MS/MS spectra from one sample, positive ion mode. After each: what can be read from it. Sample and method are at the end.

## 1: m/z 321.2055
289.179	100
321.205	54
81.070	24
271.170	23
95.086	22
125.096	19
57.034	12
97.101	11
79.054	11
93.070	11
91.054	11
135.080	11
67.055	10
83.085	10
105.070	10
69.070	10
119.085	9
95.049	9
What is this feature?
Likely formula C19H28O4 ([M+H]+, ion C19H29O4+). tR 6.2 min.
Annotated peaks: m/z 57.034 C3H5O+; m/z 67.055 C5H7+; m/z 69.070 C5H9+; m/z 79.054 C6H7+; m/z 81.070 C6H9+; m/z 83.085 C6H11+; m/z 91.054 C7H7+; m/z 93.070 C7H9+; m/z 95.049 C6H7O+; m/z 95.086 C7H11+; m/z 97.101 C7H13+; m/z 105.070 C8H9+; m/z 119.085 C9H11+; m/z 125.096 C8H13O+ (C11H16O3 lost); m/z 135.080 C9H11O+ (C10H18O3 lost); m/z 289.179 C18H25O3+ (CH4O lost); m/z 321.205 C19H29O4+ (precursor)
Chance of each structure for C19H28O4 [M+H]+: CCC1=C(C=CC(=O)CCCCCCCC(=O)OC)CCC1=O 0.17; other 0.83

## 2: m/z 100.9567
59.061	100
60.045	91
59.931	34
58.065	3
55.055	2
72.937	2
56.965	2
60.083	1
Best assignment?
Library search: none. No formula scored well. tR 8.7 min.

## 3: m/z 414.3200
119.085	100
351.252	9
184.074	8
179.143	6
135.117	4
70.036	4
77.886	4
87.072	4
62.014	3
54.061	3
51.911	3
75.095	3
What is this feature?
Tentative composition C23H44NO5+. tR 6.0 min.
Annotated peaks: m/z 119.085 C9H11+; m/z 135.117 C10H15+; m/z 179.143 C12H19O+; m/z 351.252 C21H35O4+ (C2H9NO lost)

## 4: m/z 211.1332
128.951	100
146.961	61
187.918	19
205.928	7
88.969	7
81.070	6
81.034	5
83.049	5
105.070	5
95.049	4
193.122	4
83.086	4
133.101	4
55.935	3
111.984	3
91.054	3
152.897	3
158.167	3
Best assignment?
Tentative composition C12H19O3+. Much of the strong signal is not assigned to this ion. tR 3.4 min.

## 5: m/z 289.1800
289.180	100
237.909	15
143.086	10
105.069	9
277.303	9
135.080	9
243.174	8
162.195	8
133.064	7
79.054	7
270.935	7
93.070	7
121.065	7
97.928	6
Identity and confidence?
Tentative composition C18H25O3+. tR 4.0 min.
Annotated peaks: m/z 79.054 C6H7+; m/z 93.070 C7H9+ (C11H16O3 lost); m/z 105.069 C8H9+ (C10H16O3 lost); m/z 121.065 C8H9O+ (C10H16O2 lost); m/z 133.064 C9H9O+ (C9H16O2 lost); m/z 135.080 C9H11O+ (C9H14O2 lost); m/z 143.086 C11H11+ (C7H14O3 lost); m/z 243.174 C17H23O+ (CH2O2 lost); m/z 289.180 C18H25O3+ (precursor)

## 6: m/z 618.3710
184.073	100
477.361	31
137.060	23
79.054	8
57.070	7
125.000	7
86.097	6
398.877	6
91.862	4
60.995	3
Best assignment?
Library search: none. No formula scored well. By mass alone: 137.060 C8H9O2+, 86.097 C5H12N+, 79.054 C6H7+, 57.070 C4H9+. tR 7.1 min.

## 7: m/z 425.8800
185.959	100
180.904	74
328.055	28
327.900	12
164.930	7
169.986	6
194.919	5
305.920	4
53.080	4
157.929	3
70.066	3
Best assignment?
Reads as inorganic or metal-containing ion. tR 0.3 min.

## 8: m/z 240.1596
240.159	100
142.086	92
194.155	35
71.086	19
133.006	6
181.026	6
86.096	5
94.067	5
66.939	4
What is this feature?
Likely formula C13H21NO3 ([M+H]+, ion C13H22NO3+). Class: Carboxylic acids and derivatives. tR 4.0 min.
Annotated peaks: m/z 71.086 C5H11+ (C8H11NO3 lost); m/z 86.096 C5H12N+ (C8H10O3 lost); m/z 142.086 C7H12NO2+ (C6H10O lost); m/z 194.155 C12H20NO+ (CH2O2 lost); m/z 240.159 C13H22NO3+ (precursor)

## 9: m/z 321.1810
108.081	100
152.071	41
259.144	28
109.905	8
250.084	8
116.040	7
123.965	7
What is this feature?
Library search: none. Candidate ion formulas, none certain: C17H25N2O4+ 0.22. By mass alone: 152.071 C8H10NO2+, 108.081 C7H10N+. tR 2.5 min.

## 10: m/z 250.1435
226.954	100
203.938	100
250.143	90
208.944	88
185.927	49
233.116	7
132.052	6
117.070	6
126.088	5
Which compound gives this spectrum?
Tentative composition C14H20NO3+. This ion alone may not settle the call. Much of the strong signal is not assigned to this ion. tR 2.9 min.

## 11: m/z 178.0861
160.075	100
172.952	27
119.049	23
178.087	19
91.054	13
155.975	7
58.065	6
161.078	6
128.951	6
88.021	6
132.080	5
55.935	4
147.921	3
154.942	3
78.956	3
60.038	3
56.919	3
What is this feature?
Tentatively 5-Hydroxytryptophol, OCCc1c[nH]c2ccc(O)cc12 (C10H11NO2, [M+H]+). tR 1.8 min.
Annotated peaks: m/z 58.065 C3H8N+ (C7H4O2 lost); m/z 91.054 C7H7+ (C3H5NO2 lost); m/z 119.049 C8H7O+ (C2H5NO lost); m/z 132.080 C9H10N+ (CH2O2 lost); m/z 160.075 C10H10NO+ (H2O lost); m/z 178.087 C10H12NO2+ (precursor)
Chance of each structure for C10H11NO2 [M+H]+: 5-Hydroxytryptophol, OCCc1c[nH]c2ccc(O)cc12 0.61; other 0.39

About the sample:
Source: Mus musculus
Mass spectrometer: Q Exactive
Sex: female
Material: kidney
Method: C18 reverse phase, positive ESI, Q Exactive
Extract: methanol-water (1:1)
Study: ABX 3D Mouse Plates 17-21
Tags: Antibiotics, mouse models
Repository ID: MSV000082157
